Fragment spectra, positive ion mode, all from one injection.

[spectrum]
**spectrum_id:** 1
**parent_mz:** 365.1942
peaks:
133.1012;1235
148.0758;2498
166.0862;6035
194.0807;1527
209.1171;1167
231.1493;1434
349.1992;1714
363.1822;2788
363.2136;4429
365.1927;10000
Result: Small ions: 133.1012 C10H13+. Retention 294 s.

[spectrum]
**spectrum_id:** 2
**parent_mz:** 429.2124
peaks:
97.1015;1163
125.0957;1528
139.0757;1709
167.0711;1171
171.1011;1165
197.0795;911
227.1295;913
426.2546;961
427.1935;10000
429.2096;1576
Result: Small ions: 167.0711 C9H11O3+, 139.0757 C8H11O2+, 97.1015 C7H13+. Retention 295 s.

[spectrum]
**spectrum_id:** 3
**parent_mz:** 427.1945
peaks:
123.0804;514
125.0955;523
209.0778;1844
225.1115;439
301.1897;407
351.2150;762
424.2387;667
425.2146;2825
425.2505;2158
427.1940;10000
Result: Small ions: 123.0804 C8H11O+. Retention 297 s.

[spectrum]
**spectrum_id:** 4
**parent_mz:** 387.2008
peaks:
83.0864;7432 (C6H11+)
97.0657;4329 (C6H9O+)
97.1014;4663 (C7H13+)
107.0851;3833 (C8H11+)
125.0962;10000
139.0758;4268 (C8H11O2+)
143.0716;4377
157.0861;6533 (C8H13O3+)
171.1009;4397 (C9H15O3+)
227.1271;4060
Result: Best ion formula, uncertain: C19H31O8+. A better scan would help confirm this. (p = 0.81). Retention 298 s.

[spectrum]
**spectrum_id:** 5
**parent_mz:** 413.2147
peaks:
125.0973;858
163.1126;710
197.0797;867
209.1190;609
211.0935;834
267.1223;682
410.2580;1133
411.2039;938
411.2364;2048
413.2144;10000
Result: Not annotated. Retention 299 s.

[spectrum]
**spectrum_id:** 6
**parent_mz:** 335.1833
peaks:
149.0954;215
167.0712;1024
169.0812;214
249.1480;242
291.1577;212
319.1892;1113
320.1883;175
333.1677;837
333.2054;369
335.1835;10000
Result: Best ion formula, uncertain: C17H28NaO5+. Retention 299 s.

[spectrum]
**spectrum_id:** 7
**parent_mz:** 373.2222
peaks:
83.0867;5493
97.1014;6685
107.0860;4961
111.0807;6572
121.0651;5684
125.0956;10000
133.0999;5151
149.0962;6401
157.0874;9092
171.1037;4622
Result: Best ion formula, uncertain: C19H33O7+. Retention 300 s.

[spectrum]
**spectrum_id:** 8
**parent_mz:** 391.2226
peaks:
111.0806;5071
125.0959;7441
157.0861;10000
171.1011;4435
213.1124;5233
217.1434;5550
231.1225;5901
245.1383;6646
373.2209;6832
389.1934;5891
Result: Small ions: 157.0861 C8H13O3+, 111.0806 C7H11O+. Retention 301 s.

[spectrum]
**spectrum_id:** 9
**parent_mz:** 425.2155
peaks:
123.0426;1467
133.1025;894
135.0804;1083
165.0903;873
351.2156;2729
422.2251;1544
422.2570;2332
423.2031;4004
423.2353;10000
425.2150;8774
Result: Mass differences fit C2H2O3 to 351.2156. Small ions: 135.0804 C9H11O+. Retention 301 s.

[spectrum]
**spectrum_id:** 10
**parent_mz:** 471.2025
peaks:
107.0495;1746 (C7H7O+)
137.0597;2583 (C8H9O2+)
161.0597;2272 (C10H9O2+)
162.0669;3889 (C10H10O2+•)
235.0750;3118 (C16H11O2+)
267.1017;1545 (C17H15O3+)
277.1226;1786 (C19H17O2+ loss of C7H14O6)
309.1490;10000 (C20H21O3+ loss of C6H10O5)
310.1526;2239
469.2457;2396
Result: Best ion formula, uncertain: C26H31O8+. (p = 0.75). Retention 302 s.

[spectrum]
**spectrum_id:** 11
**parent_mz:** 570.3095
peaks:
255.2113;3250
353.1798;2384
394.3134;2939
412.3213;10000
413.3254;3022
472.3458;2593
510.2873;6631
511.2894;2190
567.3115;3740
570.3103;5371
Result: Likely formula C29H47NO8S ([M+H]+, ion C29H48NO8S+). Retention 302 s.

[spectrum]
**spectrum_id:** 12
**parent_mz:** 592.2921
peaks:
167.0724;1982 (C12H9N+•)
255.2108;5295 (C19H27+)
351.2146;2386 (C18H32NaO5+)
470.2629;2719
479.2621;1910 (C24H40NaO8+ loss of C5H7NS)
485.2361;2399 (C28H37O5S+ loss of CH10NNaO3)
532.2706;10000 (C27H43NNaO6S+ loss of C2H4O2)
533.2744;3119
589.3030;5411
590.3057;2172
Result: Best ion formula, uncertain: C29H47NNaO8S+. (p = 0.60). Retention 303 s.

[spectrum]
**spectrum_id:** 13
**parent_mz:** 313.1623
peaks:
79.0550;1903 (C6H7+)
81.0695;1891 (C6H9+)
95.0865;2286 (C7H11+)
109.0647;2130 (C7H9O+)
109.0994;2083
119.0853;2178 (C9H11+ loss of C5H15NaO6)
121.0635;1975 (C6H10NaO+ loss of C8H16O5)
125.0951;1927
311.1838;2208
313.1623;10000 (precursor)
Result: Best ion formula, uncertain: C14H26NaO6+. This spectrum alone may not be enough to confirm it. (p = 0.70). Retention 305 s.

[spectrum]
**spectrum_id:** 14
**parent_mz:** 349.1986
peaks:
109.0649;230 (C7H9O+)
123.0798;459 (C8H11O+)
125.0965;295
145.1010;268 (C11H13+)
149.0956;352 (C10H13O+)
209.1176;251 (C12H17O3+ loss of C6H13NaO2)
267.1190;573
331.1892;303 (C18H28NaO4+ loss of H2O)
347.1813;566
349.1989;10000 (precursor)
Result: Best ion formula, uncertain: C18H30NaO5+. (p = 0.58). Retention 307 s.

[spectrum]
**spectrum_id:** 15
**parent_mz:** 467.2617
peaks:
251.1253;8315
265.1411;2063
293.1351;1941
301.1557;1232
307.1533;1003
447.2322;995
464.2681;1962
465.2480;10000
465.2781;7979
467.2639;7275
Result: Likely formula C23H40O8 ([M+Na]+, ion C23H40NaO8+). Retention 307 s.

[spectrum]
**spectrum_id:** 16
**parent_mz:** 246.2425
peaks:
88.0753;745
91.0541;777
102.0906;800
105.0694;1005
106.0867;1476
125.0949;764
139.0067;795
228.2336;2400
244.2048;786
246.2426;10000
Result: Best ion formula, uncertain: C14H32NO2+. Retention 308 s.

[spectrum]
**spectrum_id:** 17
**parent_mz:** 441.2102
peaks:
171.1014;464 (C9H15O3+)
197.0778;943 (C8H14NaO4+)
211.0949;816 (C9H16NaO4+)
231.1227;468 (C11H19O5+)
245.1403;430
253.1050;959 (C11H18NaO5+ loss of C9H16O4)
267.1200;1400 (C12H20NaO5+ loss of C8H14O4)
439.2332;531
439.2653;477
441.2098;10000 (precursor)
Result: Best ion formula, uncertain: C20H34NaO9+. Retention 308 s.

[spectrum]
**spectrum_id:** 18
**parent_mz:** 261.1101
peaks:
79.0545;1201 (C6H7+ loss of C7H11NaO4)
95.0863;1667 (C7H11+ loss of C6H7NaO4)
105.0694;3838 (C8H9+ loss of C5H9NaO4)
107.0853;1067 (C8H11+ loss of C5H7NaO4)
119.0825;883
123.0801;10000 (C8H11O+ loss of C5H7NaO3)
124.0846;940
133.0652;1357 (C9H9O+ loss of C4H9NaO3)
151.0750;5493 (C9H11O2+ loss of C4H7NaO2)
261.1129;2212 (precursor)
Result: Best ion formula, uncertain: C13H18NaO4+. (p = 0.69). Retention 309 s.
Structure candidates for C13H18O4 [M+Na]+, most likely first: CC(C)C(=O)OC1(C)C2CC3CC2C(=O)OC31 (0.09); CC(C)C(=O)OC1(C)C2CC3C(=O)OC1C3C2 (0.08); CC(C)C(=O)OC1C2CCC3C(C2)C(=O)OC31 (0.08); CC(C)C(=O)OC1CC2CC1C1COC(=O)C21 (0.05); not listed (0.70)

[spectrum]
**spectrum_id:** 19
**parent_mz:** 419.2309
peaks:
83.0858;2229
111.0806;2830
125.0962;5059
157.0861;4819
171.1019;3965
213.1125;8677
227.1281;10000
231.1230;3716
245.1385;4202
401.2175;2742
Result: Small ions: 171.1019 C9H15O3+, 157.0861 C8H13O3+, 111.0806 C7H11O+, 83.0858 C6H11+. Retention 312 s.

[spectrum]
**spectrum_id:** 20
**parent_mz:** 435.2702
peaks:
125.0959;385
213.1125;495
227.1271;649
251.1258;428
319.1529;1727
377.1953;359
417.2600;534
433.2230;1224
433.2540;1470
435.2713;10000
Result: Mass differences fit H2O to 417.2600. Retention 312 s.

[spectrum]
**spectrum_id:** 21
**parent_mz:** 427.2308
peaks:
123.0807;571 (C8H11O+)
125.0970;531
211.0945;1899 (C9H16NaO4+)
217.1433;1166 (C11H21O4+)
227.1288;962 (C12H19O4+)
239.1263;573 (C11H20NaO4+ loss of C9H16O4)
267.1212;999 (C12H20NaO5+ loss of C8H16O3)
425.2159;458
425.2487;829
427.2304;10000 (precursor)
Result: Best ion formula, uncertain: C20H36NaO8+. Retention 313 s.

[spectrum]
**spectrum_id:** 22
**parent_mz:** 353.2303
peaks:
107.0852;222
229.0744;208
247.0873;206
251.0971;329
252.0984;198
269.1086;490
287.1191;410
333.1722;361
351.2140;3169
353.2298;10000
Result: Best ion formula, uncertain: C18H34NaO5+. Retention 316 s.

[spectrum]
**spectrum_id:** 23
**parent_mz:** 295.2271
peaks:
81.0702;4116 (C6H9+)
95.0865;4243 (C7H11+)
105.0694;4382 (C8H9+ loss of C10H22O3)
107.0856;4785 (C8H11+ loss of C10H20O3)
125.0963;4548
133.1011;4124 (C10H13+ loss of C8H18O3)
147.1178;3875 (C11H15+ loss of C7H16O3)
151.1121;10000 (C10H15O+ loss of C8H16O2)
165.1275;4426 (C11H17O+ loss of C7H14O2)
277.2169;4031 (C18H29O2+ loss of H2O)
Result: A weak lead: FA 18:3;O, C18H30O3, [M+H]+. (p = 0.69). Retention 317 s.

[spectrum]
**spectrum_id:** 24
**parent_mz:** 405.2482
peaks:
97.1016;5366 (C7H13+)
107.0857;2710 (C8H11+)
125.0961;10000
153.0914;1975 (C9H13O2+)
171.1018;7759 (C9H15O3+)
189.1122;3965 (C9H17O4+)
217.1440;5381 (C11H21O4+ loss of C9H16O4)
227.1284;5825 (C12H19O4+ loss of C8H18O4)
245.1388;5366 (C12H21O5+ loss of C8H16O3)
387.2375;3962 (C20H35O7+ loss of H2O)
Result: Best ion formula, uncertain: C20H37O8+. Retention 317 s.

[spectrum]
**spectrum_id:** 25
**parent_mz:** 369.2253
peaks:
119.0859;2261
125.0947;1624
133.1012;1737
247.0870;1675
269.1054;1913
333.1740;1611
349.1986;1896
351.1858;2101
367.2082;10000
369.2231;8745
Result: Small ions: 133.1012 C10H13+, 119.0859 C9H11+. Retention 319 s.

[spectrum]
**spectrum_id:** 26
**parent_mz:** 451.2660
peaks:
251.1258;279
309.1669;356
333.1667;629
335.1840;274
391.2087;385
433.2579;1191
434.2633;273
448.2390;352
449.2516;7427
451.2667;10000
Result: Best ion formula, uncertain: C23H40NaO7+. A better scan would help confirm this. Retention 320 s.

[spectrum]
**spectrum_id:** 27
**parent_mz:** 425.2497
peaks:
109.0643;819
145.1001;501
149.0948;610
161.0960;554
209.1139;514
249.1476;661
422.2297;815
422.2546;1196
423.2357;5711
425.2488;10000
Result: Small ions: 161.0960 C11H13O+. Retention 320 s.

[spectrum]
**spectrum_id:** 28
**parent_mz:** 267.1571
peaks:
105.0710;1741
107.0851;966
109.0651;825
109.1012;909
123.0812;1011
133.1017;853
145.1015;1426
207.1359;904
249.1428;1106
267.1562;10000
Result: Mass differences fit C2H4O2 to 207.1359. Small ions: 109.1012 C8H13+. Retention 321 s.

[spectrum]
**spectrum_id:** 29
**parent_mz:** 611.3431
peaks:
150.0919;3545 (C9H12NO+)
168.1021;10000 (C9H14NO2+)
169.1057;1013
275.1766;4443 (C16H23N2O2+)
276.1783;829
293.1859;8228 (C16H25N2O3+)
294.1888;1578
608.3386;950
609.3280;3137
611.3397;2590 (precursor)
Result: Likely formula C33H46N4O7 ([M+H]+, ion C33H47N4O7+). Class: Tetrapyrroles and derivatives. A better scan would help confirm this. (p = 0.78). Retention 321 s.

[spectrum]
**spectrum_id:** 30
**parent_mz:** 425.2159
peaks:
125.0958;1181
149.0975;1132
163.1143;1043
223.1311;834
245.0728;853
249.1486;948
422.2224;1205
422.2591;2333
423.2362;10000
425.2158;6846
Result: Unknown. Retention 322 s.

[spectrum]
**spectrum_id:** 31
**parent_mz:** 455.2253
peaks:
125.0963;514
171.1019;526 (C9H15O3+)
189.1118;251 (C9H17O4+)
211.0943;2145 (C9H16NaO4+)
239.1262;250 (C11H20NaO4+)
245.1388;974 (C12H21O5+)
267.1207;2194 (C12H20NaO5+ loss of C9H16O4)
268.1245;313
453.2790;325
455.2251;10000 (precursor)
Result: Best ion formula, uncertain: C21H36NaO9+. Retention 323 s.

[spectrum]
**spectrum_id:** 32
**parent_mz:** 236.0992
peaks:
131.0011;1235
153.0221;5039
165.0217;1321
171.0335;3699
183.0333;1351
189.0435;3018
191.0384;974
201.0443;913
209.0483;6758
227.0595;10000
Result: Reads as calcium adduct ion (CaC8H22NO2S+). (p = 0.66). Retention 327 s.

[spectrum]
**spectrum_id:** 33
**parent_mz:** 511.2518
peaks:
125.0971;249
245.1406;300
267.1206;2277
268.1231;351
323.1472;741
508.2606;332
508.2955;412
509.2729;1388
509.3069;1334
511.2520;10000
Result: Best ion formula, uncertain: C24H40NaO10+. Retention 329 s.

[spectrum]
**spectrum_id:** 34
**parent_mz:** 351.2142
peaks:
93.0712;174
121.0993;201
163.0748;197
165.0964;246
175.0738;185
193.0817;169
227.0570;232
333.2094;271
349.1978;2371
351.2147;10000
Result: Best ion formula, uncertain: C18H32NaO5+. Retention 330 s.

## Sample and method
Organism or sample type: Homo sapiens
Mass spectrometer: maXis
Preparation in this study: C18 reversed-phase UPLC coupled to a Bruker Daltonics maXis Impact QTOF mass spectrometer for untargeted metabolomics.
Method: C18 RP-UPLC, Bruker maXis Impact
Project: ONR Fecal match - ONR Plasma match
Keywords: human feces, human plasma
MassIVE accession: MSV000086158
